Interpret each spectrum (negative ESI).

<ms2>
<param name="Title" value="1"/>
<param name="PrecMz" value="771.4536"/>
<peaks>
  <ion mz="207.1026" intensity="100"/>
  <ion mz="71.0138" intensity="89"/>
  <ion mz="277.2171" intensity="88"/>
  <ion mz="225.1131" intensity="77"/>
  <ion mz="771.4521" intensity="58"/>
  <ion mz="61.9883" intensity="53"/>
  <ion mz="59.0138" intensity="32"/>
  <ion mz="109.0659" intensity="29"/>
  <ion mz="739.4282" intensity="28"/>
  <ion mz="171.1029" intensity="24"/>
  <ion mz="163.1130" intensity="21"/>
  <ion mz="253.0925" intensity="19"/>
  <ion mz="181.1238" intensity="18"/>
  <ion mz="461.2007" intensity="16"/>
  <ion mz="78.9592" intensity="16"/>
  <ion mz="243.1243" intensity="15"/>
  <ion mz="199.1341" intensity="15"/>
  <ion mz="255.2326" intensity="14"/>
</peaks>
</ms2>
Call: Neutral losses: CH4O to 739.4282. Low-mass fragments fit 171.1029 C9H15O3-, 163.1130 C11H15O-, 109.0659 C7H9O-, 71.0138 C3H3O2-, 59.0138 C2H3O2-. No formula scored well. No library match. CE 27.5.

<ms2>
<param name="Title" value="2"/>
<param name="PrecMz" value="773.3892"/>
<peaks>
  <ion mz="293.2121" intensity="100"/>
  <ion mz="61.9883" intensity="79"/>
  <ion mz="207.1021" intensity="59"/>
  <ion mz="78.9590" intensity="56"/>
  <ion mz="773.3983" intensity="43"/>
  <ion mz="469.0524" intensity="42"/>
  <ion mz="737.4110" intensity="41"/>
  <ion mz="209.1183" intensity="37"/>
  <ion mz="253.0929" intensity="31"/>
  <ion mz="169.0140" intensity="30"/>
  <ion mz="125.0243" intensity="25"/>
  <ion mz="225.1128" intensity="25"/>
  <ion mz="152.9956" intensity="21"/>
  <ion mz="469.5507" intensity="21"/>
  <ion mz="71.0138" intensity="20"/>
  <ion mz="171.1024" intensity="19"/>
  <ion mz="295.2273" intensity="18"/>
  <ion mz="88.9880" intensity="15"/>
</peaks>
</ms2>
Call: Low-mass fragments fit 125.0243 C6H5O3-, 71.0138 C3H3O2-. No formula scored well. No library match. CE 27.5.

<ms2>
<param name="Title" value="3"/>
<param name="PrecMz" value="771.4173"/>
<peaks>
  <ion mz="309.2071" intensity="100" ion="C18H29O4-"/>
  <ion mz="171.1027" intensity="98" ion="C9H15O3-"/>
  <ion mz="225.1132" intensity="64" ion="C12H17O4-"/>
  <ion mz="209.1183" intensity="62" ion="C12H17O3-"/>
  <ion mz="71.0138" intensity="54" ion="C3H3O2-"/>
  <ion mz="201.1133" intensity="48" ion="C10H17O4-"/>
  <ion mz="291.1965" intensity="42" ion="C18H27O3-"/>
  <ion mz="207.1026" intensity="40" ion="C12H15O3-"/>
  <ion mz="197.1183" intensity="35" ion="C11H17O3-"/>
  <ion mz="253.0926" intensity="31" ion="C9H17O8-"/>
  <ion mz="59.0138" intensity="22" ion="C2H3O2-"/>
  <ion mz="163.1129" intensity="19" ion="C11H15O-"/>
  <ion mz="211.1344" intensity="17" ion="C12H19O3-"/>
  <ion mz="461.2039" intensity="14" ion="C21H33O11-"/>
  <ion mz="109.0659" intensity="13" ion="C7H9O-"/>
  <ion mz="227.1287" intensity="12" ion="C12H19O4-"/>
  <ion mz="97.0295" intensity="12" ion="C5H5O2-"/>
  <ion mz="101.0245" intensity="11" ion="C4H5O3-"/>
</peaks>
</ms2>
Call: Ion formula probably C39H63O15-. (p = 0.59). CE 27.5.

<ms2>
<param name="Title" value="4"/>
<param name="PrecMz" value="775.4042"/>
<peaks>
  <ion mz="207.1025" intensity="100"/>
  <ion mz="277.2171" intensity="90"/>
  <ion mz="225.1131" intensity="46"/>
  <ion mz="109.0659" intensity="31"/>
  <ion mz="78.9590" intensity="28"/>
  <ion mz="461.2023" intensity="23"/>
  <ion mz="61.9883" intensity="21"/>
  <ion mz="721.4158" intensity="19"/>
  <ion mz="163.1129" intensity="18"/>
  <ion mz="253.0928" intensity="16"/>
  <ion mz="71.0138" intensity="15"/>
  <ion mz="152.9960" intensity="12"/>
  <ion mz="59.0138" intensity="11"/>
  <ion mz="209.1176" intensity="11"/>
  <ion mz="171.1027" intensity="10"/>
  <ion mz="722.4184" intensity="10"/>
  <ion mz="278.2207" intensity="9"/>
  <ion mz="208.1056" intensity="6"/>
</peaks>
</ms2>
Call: Low-mass fragments fit 171.1027 C9H15O3-, 163.1129 C11H15O-, 109.0659 C7H9O-, 71.0138 C3H3O2-, 59.0138 C2H3O2-. No formula scored well. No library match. CE 27.5.

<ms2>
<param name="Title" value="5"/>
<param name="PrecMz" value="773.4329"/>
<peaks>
  <ion mz="209.1182" intensity="100" ion="C12H17O3-"/>
  <ion mz="327.2176" intensity="56" ion="C18H31O5-"/>
  <ion mz="253.0927" intensity="20" ion="C9H17O8-"/>
  <ion mz="171.1027" intensity="14" ion="C9H15O3-"/>
  <ion mz="227.1287" intensity="12" ion="C12H19O4-"/>
  <ion mz="211.1338" intensity="8" ion="C12H19O3-"/>
  <ion mz="71.0138" intensity="8" ion="C3H3O2-"/>
  <ion mz="235.0820" intensity="7" ion="C9H15O7-"/>
  <ion mz="309.2074" intensity="7" ion="C18H29O4-"/>
  <ion mz="210.1219" intensity="6"/>
  <ion mz="85.0295" intensity="6" ion="C4H5O2-"/>
  <ion mz="328.2209" intensity="6"/>
  <ion mz="229.1441" intensity="5" ion="C12H21O4-"/>
  <ion mz="59.0138" intensity="5" ion="C2H3O2-"/>
  <ion mz="83.0503" intensity="5" ion="C5H7O-"/>
  <ion mz="101.0243" intensity="5" ion="C4H5O3-"/>
  <ion mz="163.1127" intensity="4" ion="C11H15O-"/>
  <ion mz="207.1028" intensity="4"/>
</peaks>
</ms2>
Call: Ion formula probably C39H65O15-. (p = 0.59). CE 27.5.

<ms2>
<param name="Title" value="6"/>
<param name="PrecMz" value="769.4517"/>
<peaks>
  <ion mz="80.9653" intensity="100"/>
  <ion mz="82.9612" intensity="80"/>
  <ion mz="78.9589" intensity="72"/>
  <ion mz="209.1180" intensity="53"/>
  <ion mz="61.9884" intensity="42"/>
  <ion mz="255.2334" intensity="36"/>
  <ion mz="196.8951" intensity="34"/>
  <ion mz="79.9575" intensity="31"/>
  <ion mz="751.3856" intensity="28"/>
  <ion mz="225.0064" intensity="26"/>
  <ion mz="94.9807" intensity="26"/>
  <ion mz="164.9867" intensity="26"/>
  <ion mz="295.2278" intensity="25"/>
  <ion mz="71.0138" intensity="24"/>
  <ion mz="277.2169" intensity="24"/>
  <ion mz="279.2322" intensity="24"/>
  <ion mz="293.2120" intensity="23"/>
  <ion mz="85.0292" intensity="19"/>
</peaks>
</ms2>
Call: Low-mass fragments fit 85.0292 C4H5O2-, 71.0138 C3H3O2-. No formula scored well. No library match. CE 27.5.

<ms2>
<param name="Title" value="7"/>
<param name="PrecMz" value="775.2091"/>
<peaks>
  <ion mz="191.0561" intensity="100" ion="C7H11O6-"/>
  <ion mz="437.1086" intensity="70" ion="C20H21O11-"/>
  <ion mz="169.0142" intensity="31" ion="C7H5O5-"/>
  <ion mz="337.0927" intensity="25" ion="C16H17O8-"/>
  <ion mz="125.0245" intensity="20" ion="C6H5O3-"/>
  <ion mz="313.0565" intensity="12" ion="C13H13O9-"/>
  <ion mz="123.0452" intensity="9" ion="C7H7O2-"/>
  <ion mz="438.1119" intensity="9"/>
  <ion mz="121.0296" intensity="9" ion="C7H5O2-"/>
  <ion mz="85.0294" intensity="7" ion="C4H5O2-"/>
  <ion mz="123.0088" intensity="5"/>
  <ion mz="93.0346" intensity="5" ion="C6H5O-"/>
  <ion mz="192.0594" intensity="5"/>
  <ion mz="151.0038" intensity="4"/>
  <ion mz="107.0140" intensity="4"/>
  <ion mz="338.0967" intensity="2"/>
  <ion mz="139.0035" intensity="2"/>
</peaks>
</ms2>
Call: Ion formula probably C36H39O19-. (p = 0.59). CE 27.5.

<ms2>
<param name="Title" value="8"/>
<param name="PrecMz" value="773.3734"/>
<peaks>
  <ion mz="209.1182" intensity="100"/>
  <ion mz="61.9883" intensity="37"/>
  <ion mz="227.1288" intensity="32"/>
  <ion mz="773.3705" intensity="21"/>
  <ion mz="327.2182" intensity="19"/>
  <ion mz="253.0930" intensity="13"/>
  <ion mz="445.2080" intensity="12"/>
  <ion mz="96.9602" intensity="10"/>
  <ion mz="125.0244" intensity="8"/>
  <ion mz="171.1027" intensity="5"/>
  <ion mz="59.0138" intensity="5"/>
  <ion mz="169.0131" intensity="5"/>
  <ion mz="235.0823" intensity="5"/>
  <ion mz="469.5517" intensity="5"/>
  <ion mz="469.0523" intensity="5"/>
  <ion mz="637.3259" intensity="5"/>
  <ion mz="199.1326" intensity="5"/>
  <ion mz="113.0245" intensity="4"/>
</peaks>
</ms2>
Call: Low-mass fragments fit 171.1027 C9H15O3-, 125.0244 C6H5O3-, 59.0138 C2H3O2-. No formula scored well. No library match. CE 27.5.

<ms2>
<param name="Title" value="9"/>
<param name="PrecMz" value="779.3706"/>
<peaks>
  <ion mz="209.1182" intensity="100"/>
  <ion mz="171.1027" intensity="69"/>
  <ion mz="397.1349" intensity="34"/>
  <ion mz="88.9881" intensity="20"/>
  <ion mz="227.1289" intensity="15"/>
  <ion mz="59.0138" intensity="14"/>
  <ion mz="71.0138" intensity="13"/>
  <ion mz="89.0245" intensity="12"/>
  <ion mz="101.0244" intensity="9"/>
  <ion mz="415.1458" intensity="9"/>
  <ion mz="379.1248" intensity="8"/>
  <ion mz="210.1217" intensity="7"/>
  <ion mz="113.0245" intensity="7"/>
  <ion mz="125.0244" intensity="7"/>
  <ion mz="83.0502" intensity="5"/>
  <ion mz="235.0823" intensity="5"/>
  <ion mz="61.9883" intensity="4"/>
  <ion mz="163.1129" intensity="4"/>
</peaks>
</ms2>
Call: Low-mass fragments fit 171.1027 C9H15O3-, 125.0244 C6H5O3-, 113.0245 C5H5O3-, 101.0244 C4H5O3-, 89.0245 C3H5O3-, 71.0138 C3H3O2-, 59.0138 C2H3O2-. No formula scored well. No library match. CE 27.5.

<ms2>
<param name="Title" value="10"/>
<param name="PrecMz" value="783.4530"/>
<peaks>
  <ion mz="223.1338" intensity="100" ion="C13H19O3-"/>
  <ion mz="341.2330" intensity="75" ion="C19H33O5-"/>
  <ion mz="253.0927" intensity="15" ion="C9H17O8-"/>
  <ion mz="459.2234" intensity="13" ion="C22H35O10-"/>
  <ion mz="171.1027" intensity="12" ion="C9H15O3-"/>
  <ion mz="195.1390" intensity="10" ion="C12H19O2-"/>
  <ion mz="205.1233" intensity="10" ion="C13H17O2-"/>
  <ion mz="235.0817" intensity="10" ion="C9H15O7-"/>
  <ion mz="225.1494" intensity="9" ion="C13H21O3-"/>
  <ion mz="224.1373" intensity="8"/>
  <ion mz="342.2367" intensity="8"/>
  <ion mz="59.0138" intensity="6" ion="C2H3O2-"/>
  <ion mz="96.9602" intensity="6"/>
  <ion mz="193.1235" intensity="6" ion="C12H17O2-"/>
  <ion mz="71.0138" intensity="6" ion="C3H3O2-"/>
  <ion mz="61.9883" intensity="5"/>
  <ion mz="97.0659" intensity="4" ion="C6H9O-"/>
  <ion mz="101.0244" intensity="4" ion="C4H5O3-"/>
</peaks>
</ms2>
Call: Ion formula probably C41H67O14-. (p = 0.78). CE 27.5.

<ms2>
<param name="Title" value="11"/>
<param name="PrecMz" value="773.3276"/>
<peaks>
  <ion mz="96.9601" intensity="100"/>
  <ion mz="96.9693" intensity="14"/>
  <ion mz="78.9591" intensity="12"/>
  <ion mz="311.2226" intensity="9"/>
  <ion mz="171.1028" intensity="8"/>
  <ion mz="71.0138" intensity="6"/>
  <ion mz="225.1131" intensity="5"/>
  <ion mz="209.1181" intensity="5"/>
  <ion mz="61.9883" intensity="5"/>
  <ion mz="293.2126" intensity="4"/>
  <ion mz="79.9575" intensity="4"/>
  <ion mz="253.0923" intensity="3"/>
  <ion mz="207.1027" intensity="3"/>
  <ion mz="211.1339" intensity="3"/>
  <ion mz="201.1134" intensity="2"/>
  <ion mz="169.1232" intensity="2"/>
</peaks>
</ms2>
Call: Low-mass fragments fit 171.1028 C9H15O3-, 71.0138 C3H3O2-. No formula scored well. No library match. CE 27.5.

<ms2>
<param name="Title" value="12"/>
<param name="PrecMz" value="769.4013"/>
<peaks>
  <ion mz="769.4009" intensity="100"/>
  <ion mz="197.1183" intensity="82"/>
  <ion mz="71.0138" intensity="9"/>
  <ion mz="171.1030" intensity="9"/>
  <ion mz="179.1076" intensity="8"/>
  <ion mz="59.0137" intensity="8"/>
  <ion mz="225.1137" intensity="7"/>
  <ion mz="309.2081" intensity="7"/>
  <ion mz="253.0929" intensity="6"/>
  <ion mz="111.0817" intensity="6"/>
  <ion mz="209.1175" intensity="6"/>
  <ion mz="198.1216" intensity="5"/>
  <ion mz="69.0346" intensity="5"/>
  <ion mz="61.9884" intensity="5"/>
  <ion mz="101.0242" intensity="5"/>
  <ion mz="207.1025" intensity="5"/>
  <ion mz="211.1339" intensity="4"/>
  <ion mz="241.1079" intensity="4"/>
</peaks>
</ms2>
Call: Low-mass fragments fit 171.1030 C9H15O3-, 111.0817 C7H11O-, 101.0242 C4H5O3-, 71.0138 C3H3O2-, 69.0346 C4H5O-, 59.0137 C2H3O2-. No formula scored well. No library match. CE 27.5.

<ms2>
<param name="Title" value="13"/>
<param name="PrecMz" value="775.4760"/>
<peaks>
  <ion mz="539.2620" intensity="100" ion="C24H44O11P-"/>
  <ion mz="775.4761" intensity="78" ion="precursor"/>
  <ion mz="152.9958" intensity="63" ion="C3H6O5P-"/>
  <ion mz="78.9591" intensity="54" ion="O3P-"/>
  <ion mz="311.2229" intensity="31" ion="C18H31O4-"/>
  <ion mz="253.2171" intensity="28" ion="C16H29O2-"/>
  <ion mz="255.2331" intensity="21" ion="C16H31O2-"/>
  <ion mz="197.1182" intensity="15" ion="C11H17O3-"/>
  <ion mz="540.2657" intensity="14"/>
  <ion mz="211.1338" intensity="14" ion="C12H19O3-"/>
  <ion mz="293.2118" intensity="13" ion="C18H29O3-"/>
  <ion mz="447.2146" intensity="7" ion="C21H36O8P-"/>
  <ion mz="171.0062" intensity="7" ion="C3H8O6P-"/>
  <ion mz="227.0320" intensity="6"/>
  <ion mz="199.1338" intensity="5" ion="C11H19O3-"/>
  <ion mz="96.9695" intensity="4" ion="H2O4P-"/>
  <ion mz="129.0922" intensity="4" ion="C7H13O2-"/>
  <ion mz="521.2502" intensity="4"/>
</peaks>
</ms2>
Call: Ion formula probably C40H72O12P-. CE 27.5.

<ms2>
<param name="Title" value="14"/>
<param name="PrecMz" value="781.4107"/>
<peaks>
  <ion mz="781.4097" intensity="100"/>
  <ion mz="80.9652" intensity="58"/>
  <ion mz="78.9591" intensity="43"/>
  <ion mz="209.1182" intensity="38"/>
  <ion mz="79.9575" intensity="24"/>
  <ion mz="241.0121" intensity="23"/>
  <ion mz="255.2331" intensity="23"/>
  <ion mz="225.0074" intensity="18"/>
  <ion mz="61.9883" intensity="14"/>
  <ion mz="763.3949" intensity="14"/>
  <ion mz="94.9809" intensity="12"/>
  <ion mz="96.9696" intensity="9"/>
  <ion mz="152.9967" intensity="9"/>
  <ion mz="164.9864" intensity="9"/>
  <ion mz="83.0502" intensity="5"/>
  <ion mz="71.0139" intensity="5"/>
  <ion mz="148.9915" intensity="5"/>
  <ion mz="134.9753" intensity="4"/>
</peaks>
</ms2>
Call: Low-mass fragments fit 83.0502 C5H7O-, 71.0139 C3H3O2-. No formula scored well. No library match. CE 27.5.

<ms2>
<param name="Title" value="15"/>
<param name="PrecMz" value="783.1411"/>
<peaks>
  <ion mz="183.0299" intensity="100" ion="C8H7O5-"/>
  <ion mz="335.0407" intensity="16" ion="C15H11O9-"/>
  <ion mz="184.0331" intensity="5"/>
  <ion mz="168.0064" intensity="5"/>
  <ion mz="140.0118" intensity="3"/>
</peaks>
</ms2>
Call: Ion C36H31O20-, likely [M-H]- of C36H32O20; structure open. (p = 0.85). CE 27.5.

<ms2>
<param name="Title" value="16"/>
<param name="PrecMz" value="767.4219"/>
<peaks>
  <ion mz="239.1288" intensity="100" ion="C13H19O4-"/>
  <ion mz="221.1181" intensity="65" ion="C13H17O3-"/>
  <ion mz="309.2070" intensity="53" ion="C18H29O4-"/>
  <ion mz="223.1339" intensity="43" ion="C13H19O3-"/>
  <ion mz="291.1965" intensity="37" ion="C18H27O3-"/>
  <ion mz="253.0927" intensity="24" ion="C9H17O8-"/>
  <ion mz="289.1808" intensity="16" ion="C18H25O3-"/>
  <ion mz="59.0138" intensity="14" ion="C2H3O2-"/>
  <ion mz="71.0138" intensity="13" ion="C3H3O2-"/>
  <ion mz="307.1916" intensity="12" ion="C18H27O4-"/>
  <ion mz="475.2177" intensity="12"/>
  <ion mz="209.1182" intensity="10" ion="C12H17O3-"/>
  <ion mz="767.4202" intensity="10" ion="precursor"/>
  <ion mz="97.0295" intensity="10" ion="C5H5O2-"/>
  <ion mz="101.0243" intensity="9" ion="C4H5O3-"/>
  <ion mz="171.1033" intensity="8" ion="C9H15O3-"/>
  <ion mz="177.1283" intensity="8" ion="C12H17O-"/>
  <ion mz="211.1337" intensity="8" ion="C12H19O3-"/>
</peaks>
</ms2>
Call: Ion formula probably C40H63O14-. (p = 0.76). CE 27.5.

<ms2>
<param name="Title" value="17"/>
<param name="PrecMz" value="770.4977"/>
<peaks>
  <ion mz="295.2279" intensity="100" ion="C18H31O3-"/>
  <ion mz="770.5013" intensity="62" ion="precursor"/>
  <ion mz="78.9591" intensity="43" ion="O3P-"/>
  <ion mz="152.9959" intensity="32" ion="C3H6O5P-"/>
  <ion mz="277.2173" intensity="27" ion="C18H29O2-"/>
  <ion mz="195.1391" intensity="20" ion="C12H19O2-"/>
  <ion mz="279.2329" intensity="18" ion="C18H31O2-"/>
  <ion mz="535.2306" intensity="15"/>
  <ion mz="296.2314" intensity="11"/>
  <ion mz="311.2223" intensity="7" ion="C18H31O4-"/>
  <ion mz="171.1029" intensity="7" ion="C9H15O3-"/>
  <ion mz="253.2169" intensity="5" ion="C16H29O2-"/>
  <ion mz="289.1807" intensity="4" ion="C18H25O3-"/>
  <ion mz="343.2495" intensity="4" ion="C19H35O5-"/>
  <ion mz="293.2125" intensity="4"/>
  <ion mz="183.1393" intensity="4"/>
  <ion mz="113.0974" intensity="3"/>
  <ion mz="341.2334" intensity="3"/>
</peaks>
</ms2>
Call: Tentatively the lipid PE 36:4;O2 (C41H74NO10P, [M-H]-). (p = 0.57). CE 27.5.

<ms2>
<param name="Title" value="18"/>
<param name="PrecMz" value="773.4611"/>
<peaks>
  <ion mz="537.2469" intensity="100" ion="C24H42O11P-"/>
  <ion mz="152.9958" intensity="68" ion="C3H6O5P-"/>
  <ion mz="773.4618" intensity="58" ion="precursor"/>
  <ion mz="78.9590" intensity="54" ion="O3P-"/>
  <ion mz="197.1183" intensity="51" ion="C11H17O3-"/>
  <ion mz="253.2175" intensity="29" ion="C16H29O2-"/>
  <ion mz="538.2488" intensity="15"/>
  <ion mz="255.2325" intensity="13" ion="C16H31O2-"/>
  <ion mz="279.2329" intensity="12" ion="C18H31O2-"/>
  <ion mz="111.0817" intensity="12" ion="C7H11O-"/>
  <ion mz="309.2066" intensity="12" ion="C18H29O4-"/>
  <ion mz="291.1962" intensity="8" ion="C18H27O3-"/>
  <ion mz="171.0064" intensity="6" ion="C3H8O6P-"/>
  <ion mz="211.1336" intensity="6" ion="C12H19O3-"/>
  <ion mz="445.1990" intensity="5" ion="C21H34O8P-"/>
  <ion mz="169.1229" intensity="5" ion="C10H17O2-"/>
  <ion mz="343.2485" intensity="4" ion="C19H35O5-"/>
  <ion mz="227.0319" intensity="4"/>
</peaks>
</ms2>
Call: Ion formula probably C40H70O12P-. CE 27.5.

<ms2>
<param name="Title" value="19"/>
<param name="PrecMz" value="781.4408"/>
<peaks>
  <ion mz="781.4406" intensity="100" ion="precursor"/>
  <ion mz="80.9652" intensity="83" ion="HO3S-"/>
  <ion mz="225.0074" intensity="20" ion="C6H9O7S-"/>
  <ion mz="94.9808" intensity="18" ion="CH3O3S-"/>
  <ion mz="79.9573" intensity="15"/>
  <ion mz="164.9862" intensity="14" ion="C4H5O5S-"/>
  <ion mz="71.0138" intensity="8" ion="C3H3O2-"/>
  <ion mz="148.9912" intensity="8" ion="C4H5O4S-"/>
  <ion mz="152.9863" intensity="8" ion="C3H5O5S-"/>
  <ion mz="78.9859" intensity="6" ion="CH3O2S-"/>
  <ion mz="134.9759" intensity="5" ion="C3H3O4S-"/>
  <ion mz="106.9811" intensity="4" ion="C2H3O3S-"/>
  <ion mz="122.9757" intensity="4" ion="C2H3O4S-"/>
  <ion mz="206.9972" intensity="3"/>
  <ion mz="525.2041" intensity="3"/>
  <ion mz="125.0245" intensity="3"/>
  <ion mz="85.0294" intensity="3"/>
  <ion mz="87.0087" intensity="2"/>
</peaks>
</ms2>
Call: Tentatively the lipid SQDG 29:1;O2 (C38H70O14S, [M-H]-). (p = 0.51). CE 27.5.

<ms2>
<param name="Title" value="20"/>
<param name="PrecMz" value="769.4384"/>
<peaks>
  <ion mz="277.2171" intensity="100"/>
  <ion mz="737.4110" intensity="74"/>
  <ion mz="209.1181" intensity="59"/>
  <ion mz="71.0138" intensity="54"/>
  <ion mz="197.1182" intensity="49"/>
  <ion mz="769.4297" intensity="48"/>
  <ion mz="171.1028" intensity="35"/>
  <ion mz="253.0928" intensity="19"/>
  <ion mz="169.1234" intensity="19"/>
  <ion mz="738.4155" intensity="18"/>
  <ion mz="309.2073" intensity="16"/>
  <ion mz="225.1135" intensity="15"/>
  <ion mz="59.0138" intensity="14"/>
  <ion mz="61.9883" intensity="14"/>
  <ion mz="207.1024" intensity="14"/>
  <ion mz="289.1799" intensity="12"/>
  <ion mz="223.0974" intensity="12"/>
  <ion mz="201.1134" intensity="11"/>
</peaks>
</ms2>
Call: Low-mass fragments fit 171.1028 C9H15O3-, 169.1234 C10H17O2-, 71.0138 C3H3O2-, 59.0138 C2H3O2-. No formula scored well. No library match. CE 27.5.

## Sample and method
Organism listed for the study: Toxicodendron succedaneum
Instrument: Q Exactive
Title: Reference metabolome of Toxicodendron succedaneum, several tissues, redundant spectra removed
